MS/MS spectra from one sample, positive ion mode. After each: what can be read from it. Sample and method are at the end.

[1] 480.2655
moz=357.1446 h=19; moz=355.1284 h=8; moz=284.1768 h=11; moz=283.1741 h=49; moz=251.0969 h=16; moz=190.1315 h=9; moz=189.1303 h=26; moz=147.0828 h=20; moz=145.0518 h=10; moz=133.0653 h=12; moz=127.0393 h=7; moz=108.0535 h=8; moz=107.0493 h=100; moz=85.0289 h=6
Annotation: Tentatively OCC1OC(OC(CCCCc2ccc(O)cc2)CCc2ccc(O)cc2)C(O)C(O)C1O or a related isomer (C25H34O8, [M+NH4]+). Class: Diarylheptanoids. Confidence 0.68. RT = 247 s.
Candidates for C25H34O8 [M+NH4]+, with the chance of each: OCC1OC(OC(CCCCc2ccc(O)cc2)CCc2ccc(O)cc2)C(O)C(O)C1O: 68%; OCC1OC(Oc2ccc(CCCCC(O)CCc3ccc(O)cc3)cc2)C(O)C(O)C1O: 3%; not listed: 29%
Fragment ions: 283.1741 C12H27O7+; 133.0653 C9H9O+; 127.0393 C6H7O3+; 107.0493 C7H7O+; 85.0289 C4H5O2+

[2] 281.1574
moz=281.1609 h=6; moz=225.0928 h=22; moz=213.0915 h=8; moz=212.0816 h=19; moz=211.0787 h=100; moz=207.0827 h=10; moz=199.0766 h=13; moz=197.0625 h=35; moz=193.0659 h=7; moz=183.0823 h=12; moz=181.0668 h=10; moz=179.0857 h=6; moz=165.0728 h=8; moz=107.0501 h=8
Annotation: Best ion formula, uncertain: C19H21O2+. This scan alone may not settle the call. Some main peaks are unassigned, so the spectrum may be mixed. RT = 258 s

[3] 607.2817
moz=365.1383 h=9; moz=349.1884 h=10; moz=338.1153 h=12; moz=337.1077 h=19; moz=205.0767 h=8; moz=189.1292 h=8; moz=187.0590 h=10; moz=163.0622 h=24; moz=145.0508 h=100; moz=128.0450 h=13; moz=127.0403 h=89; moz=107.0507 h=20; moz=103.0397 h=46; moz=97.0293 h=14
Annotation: Likely formula C31H42O12 ([M+H]+, ion C31H43O12+). This scan alone may not settle the call. Confidence 0.83. RT = 259 s.
Candidates for C31H42O12 [M+H]+, with the chance of each: CC(O)(CC(=O)O)CC(=O)OCC1OC(OC(CCCCc2ccc(O)cc2)CCc2ccc(O)cc2)C(O)C(O)C1O (in silico): 11%; not listed: 89%
Fragment ions: 349.1884 C16H29O8+; 189.1292 C13H17O+; 187.0590 C8H11O5+; 163.0622 C6H11O5+; 145.0508 C6H9O4+; 127.0403 C6H7O3+; 107.0507 C7H7O+; 103.0397 C4H7O3+; 97.0293 C5H5O2+

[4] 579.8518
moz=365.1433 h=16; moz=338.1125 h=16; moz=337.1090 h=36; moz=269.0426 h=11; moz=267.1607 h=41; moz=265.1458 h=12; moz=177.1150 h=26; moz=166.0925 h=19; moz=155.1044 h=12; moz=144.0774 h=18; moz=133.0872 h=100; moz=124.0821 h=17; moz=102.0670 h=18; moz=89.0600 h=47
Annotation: By mass alone: 89.0600 C4H9O2+. RT = 244 s

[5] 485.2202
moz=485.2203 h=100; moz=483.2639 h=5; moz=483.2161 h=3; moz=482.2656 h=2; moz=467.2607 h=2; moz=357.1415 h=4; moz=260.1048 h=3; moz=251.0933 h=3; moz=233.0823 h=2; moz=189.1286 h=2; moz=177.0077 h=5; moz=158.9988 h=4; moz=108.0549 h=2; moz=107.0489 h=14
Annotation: Best ion formula, uncertain: C25H34NaO8+. Another ion of the same compound would help confirm this. RT = 253 s

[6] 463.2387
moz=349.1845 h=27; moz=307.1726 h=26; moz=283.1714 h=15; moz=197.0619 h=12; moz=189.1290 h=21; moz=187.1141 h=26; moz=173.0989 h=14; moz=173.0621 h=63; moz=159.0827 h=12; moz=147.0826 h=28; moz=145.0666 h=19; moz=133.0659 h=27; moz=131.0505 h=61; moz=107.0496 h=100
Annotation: Tentatively OCC1OC(OC(CCCCc2ccc(O)cc2)CCc2ccc(O)cc2)C(O)C(O)C1O or a related isomer (C25H34O8, [M+H]+). This scan alone may not settle the call. Confidence 0.51. RT = 252 s.
Fragment ions: 307.1726 C14H27O7+; 283.1714 C19H23O2+; 197.0619 C13H9O2+; 189.1290 C13H17O+; 187.1141 C13H15O+; 173.0621 C11H9O2+; 147.0826 C10H11O+; 145.0666 C10H9O+; 133.0659 C9H9O+; 131.0505 C9H7O+; 107.0496 C7H7O+

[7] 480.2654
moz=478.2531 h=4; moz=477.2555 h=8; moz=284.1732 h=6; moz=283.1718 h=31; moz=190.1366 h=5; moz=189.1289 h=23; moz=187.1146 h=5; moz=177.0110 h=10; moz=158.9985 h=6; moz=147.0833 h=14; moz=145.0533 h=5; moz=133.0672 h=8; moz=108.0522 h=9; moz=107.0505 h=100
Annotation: Tentatively OCC1OC(OC(CCCCc2ccc(O)cc2)CCc2ccc(O)cc2)C(O)C(O)C1O or a related isomer (C25H34O8, [M+NH4]+). Class: Diarylheptanoids. Confidence 0.68. RT = 253 s.
Candidates for C25H34O8 [M+NH4]+, with the chance of each: OCC1OC(OC(CCCCc2ccc(O)cc2)CCc2ccc(O)cc2)C(O)C(O)C1O: 68%; OCC1OC(Oc2ccc(CCCCC(O)CCc3ccc(O)cc3)cc2)C(O)C(O)C1O: 3%; not listed: 29%
Fragment ions: 283.1718 C19H23O2+; 189.1289 C13H17O+; 107.0505 C7H7O+

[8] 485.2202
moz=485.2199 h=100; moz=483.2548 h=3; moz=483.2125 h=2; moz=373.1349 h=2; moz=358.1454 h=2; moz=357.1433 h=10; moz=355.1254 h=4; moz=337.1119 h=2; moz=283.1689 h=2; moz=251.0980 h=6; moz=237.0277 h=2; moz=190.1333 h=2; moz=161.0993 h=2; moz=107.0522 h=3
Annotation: Best ion formula, uncertain: C25H34NaO8+. Another ion of the same compound would help confirm this. RT = 247 s

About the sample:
Organism or sample type: Homo sapiens
Mass spectrometer: maXis
Preparation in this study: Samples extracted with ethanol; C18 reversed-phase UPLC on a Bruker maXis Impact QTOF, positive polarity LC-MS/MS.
Run details: method: C18 RP-UPLC maXis Impact positive mode; clinical group: healthy late preterm infant; material: skin swab
Keywords: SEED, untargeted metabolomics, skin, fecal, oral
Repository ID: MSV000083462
